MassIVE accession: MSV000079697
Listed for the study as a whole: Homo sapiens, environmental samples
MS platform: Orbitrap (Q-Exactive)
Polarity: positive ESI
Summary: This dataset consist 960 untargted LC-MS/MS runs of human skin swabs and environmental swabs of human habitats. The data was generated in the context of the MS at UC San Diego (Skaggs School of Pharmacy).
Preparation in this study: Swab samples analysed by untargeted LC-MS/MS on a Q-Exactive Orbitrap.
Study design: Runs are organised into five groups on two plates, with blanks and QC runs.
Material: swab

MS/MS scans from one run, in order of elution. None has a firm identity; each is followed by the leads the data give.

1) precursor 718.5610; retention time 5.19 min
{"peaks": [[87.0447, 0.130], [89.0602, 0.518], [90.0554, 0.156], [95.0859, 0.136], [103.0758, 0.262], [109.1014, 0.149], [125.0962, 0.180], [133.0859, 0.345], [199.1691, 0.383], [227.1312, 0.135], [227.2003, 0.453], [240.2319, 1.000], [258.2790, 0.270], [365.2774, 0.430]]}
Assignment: Low-mass fragments fit 133.0859 C6H13O3+, 125.0962 C8H13O+, 109.1014 C8H13+, 103.0758 C5H11O2+, 95.0859 C7H11+, 90.0554 C3H8NO2+, 89.0602 C4H9O2+, 87.0447 C4H7O2+. Possible markers: 133.0859 (polyethylene glycol unit), 89.0602 (polyethylene glycol unit). No confident formula. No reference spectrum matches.

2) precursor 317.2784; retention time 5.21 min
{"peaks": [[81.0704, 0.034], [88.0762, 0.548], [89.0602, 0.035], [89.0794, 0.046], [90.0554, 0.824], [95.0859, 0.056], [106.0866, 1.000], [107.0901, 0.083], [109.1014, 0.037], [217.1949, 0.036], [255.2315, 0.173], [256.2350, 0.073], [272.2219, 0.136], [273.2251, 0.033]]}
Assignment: Mass differences fit C2H7N to 272.2219. Low-mass fragments fit 106.0866 C4H12NO2+, 95.0859 C7H11+, 90.0554 C3H8NO2+, 88.0762 C4H10NO+. Tentative formulas, best first: C17H37N2O3+ (80% of fragment height). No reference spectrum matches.

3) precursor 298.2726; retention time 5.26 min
{"peaks": [[81.0705, 0.013, "C6H9+"], [83.0861, 0.009, "C6H11+"], [88.0762, 0.033], [95.0860, 0.016, "C7H11+"], [97.1017, 0.010, "C7H13+"], [109.1012, 0.010, "C8H13+"], [111.0442, 0.011, "C6H7O2+"], [128.0705, 0.008], [240.2682, 0.007], [254.2475, 0.023, "C16H32NO+ (loss of C2H4O)"], [258.2789, 0.209], [259.2823, 0.019], [282.2785, 0.035], [298.2737, 1.000, "precursor"]]}
Assignment: Ion formula probably C18H36NO2+. A better scan would help confirm this. (p = 0.64)
